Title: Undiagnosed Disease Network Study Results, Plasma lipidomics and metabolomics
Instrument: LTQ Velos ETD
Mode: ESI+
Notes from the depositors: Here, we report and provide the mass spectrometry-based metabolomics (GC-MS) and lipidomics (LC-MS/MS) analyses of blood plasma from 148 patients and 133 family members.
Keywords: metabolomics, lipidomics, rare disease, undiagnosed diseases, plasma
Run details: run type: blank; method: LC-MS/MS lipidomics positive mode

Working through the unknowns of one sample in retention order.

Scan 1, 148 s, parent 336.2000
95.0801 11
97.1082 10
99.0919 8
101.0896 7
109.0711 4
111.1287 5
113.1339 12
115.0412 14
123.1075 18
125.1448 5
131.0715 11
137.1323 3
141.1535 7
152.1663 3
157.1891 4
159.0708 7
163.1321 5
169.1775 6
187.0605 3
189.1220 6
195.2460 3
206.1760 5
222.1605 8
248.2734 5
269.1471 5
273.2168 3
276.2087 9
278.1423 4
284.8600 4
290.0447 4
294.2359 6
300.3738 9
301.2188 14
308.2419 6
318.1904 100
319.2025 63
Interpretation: Neutral losses: H2O to 318.1904. By mass alone: 99.0919 C5H11N2+. Formula: undetermined. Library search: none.

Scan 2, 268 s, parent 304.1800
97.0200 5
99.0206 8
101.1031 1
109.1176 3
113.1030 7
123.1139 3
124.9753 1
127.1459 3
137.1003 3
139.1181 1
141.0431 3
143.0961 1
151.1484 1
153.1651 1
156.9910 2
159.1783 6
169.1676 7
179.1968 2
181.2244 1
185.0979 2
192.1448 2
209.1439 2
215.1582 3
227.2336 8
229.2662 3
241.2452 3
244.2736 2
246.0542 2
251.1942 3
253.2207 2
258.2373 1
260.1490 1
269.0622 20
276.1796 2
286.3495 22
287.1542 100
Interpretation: Neutral losses: NH3 to 287.1542. Tentative formulas, best first: C20H22N3+ (19% of fragment height). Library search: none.

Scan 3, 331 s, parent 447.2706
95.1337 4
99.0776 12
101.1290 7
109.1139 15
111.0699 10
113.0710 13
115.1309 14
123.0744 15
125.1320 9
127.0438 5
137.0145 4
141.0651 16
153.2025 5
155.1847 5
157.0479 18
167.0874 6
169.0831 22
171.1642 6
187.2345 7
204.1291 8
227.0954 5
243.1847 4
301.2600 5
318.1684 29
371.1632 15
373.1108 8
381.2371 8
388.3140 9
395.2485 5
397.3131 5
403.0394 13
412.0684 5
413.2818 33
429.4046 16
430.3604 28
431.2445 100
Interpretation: By mass alone: 125.1320 C9H17+, 113.0710 C5H9N2O+. Formula: undetermined. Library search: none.

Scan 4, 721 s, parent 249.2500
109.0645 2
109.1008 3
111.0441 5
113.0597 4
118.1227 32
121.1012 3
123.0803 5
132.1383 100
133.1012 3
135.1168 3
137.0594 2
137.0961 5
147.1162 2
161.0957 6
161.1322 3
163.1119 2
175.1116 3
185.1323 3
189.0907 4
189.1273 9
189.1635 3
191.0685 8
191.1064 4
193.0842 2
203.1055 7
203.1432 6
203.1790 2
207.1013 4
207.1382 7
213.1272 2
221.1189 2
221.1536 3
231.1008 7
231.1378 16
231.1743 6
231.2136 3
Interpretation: Formula: undetermined. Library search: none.

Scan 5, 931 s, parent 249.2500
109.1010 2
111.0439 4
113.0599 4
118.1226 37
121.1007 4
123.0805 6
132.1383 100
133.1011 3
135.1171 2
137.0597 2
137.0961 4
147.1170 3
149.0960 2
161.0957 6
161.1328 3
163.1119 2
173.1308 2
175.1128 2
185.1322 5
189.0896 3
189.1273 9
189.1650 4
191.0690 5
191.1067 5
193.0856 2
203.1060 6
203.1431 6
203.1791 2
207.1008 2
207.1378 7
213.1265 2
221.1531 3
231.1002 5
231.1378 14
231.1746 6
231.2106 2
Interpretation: Formula: undetermined. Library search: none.

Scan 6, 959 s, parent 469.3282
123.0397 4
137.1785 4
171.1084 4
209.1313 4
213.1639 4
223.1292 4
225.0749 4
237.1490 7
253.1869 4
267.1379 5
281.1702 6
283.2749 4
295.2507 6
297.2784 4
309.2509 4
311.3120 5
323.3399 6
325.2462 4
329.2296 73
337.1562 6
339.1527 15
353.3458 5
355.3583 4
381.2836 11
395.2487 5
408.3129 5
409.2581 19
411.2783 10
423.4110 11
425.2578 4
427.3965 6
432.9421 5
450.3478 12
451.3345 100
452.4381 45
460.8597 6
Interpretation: Best ion formula, uncertain: C28H46NaO4+. Another ion of the same compound would help confirm this.

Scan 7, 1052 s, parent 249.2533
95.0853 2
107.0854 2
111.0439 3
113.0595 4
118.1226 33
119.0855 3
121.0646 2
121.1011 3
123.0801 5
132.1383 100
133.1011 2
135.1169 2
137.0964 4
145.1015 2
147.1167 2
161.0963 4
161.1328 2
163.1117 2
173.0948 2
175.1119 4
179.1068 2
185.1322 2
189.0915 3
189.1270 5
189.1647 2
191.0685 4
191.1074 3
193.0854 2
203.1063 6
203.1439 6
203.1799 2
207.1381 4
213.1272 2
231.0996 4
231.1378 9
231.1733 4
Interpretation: By mass alone: 132.1383 C7H18NO+, 118.1226 C6H16NO+. Formula: undetermined. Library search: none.

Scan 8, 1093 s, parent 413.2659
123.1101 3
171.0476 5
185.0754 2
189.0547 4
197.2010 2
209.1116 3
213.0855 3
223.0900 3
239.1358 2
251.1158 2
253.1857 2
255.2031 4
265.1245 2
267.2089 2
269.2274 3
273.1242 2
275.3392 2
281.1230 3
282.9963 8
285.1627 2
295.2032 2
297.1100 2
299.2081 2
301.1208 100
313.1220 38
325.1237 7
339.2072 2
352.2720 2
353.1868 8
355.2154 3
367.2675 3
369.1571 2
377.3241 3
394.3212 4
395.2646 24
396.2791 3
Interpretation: Best ion formula, uncertain: C24H38NaO4+. A better scan would help confirm this. Some main peaks are unassigned, so the spectrum may be mixed.

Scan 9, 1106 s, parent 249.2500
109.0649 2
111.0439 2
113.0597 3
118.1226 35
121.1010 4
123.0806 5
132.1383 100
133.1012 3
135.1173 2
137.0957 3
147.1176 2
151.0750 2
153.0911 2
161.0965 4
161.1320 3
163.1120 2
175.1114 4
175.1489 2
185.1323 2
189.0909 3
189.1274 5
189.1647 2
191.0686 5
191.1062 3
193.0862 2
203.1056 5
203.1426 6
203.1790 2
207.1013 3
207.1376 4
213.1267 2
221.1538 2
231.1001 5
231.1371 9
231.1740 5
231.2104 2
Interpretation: Formula: undetermined. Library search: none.

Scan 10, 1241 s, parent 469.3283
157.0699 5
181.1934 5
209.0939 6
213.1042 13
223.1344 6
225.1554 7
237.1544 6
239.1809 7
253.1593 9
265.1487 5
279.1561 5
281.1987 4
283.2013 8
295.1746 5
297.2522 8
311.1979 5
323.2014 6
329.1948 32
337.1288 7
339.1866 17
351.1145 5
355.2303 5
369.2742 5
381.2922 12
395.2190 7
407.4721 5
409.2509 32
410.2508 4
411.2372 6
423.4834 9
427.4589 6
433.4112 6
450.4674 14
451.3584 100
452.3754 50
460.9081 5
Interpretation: Best ion formula, uncertain: C28H46NaO4+. Another ion of the same compound would help confirm this.
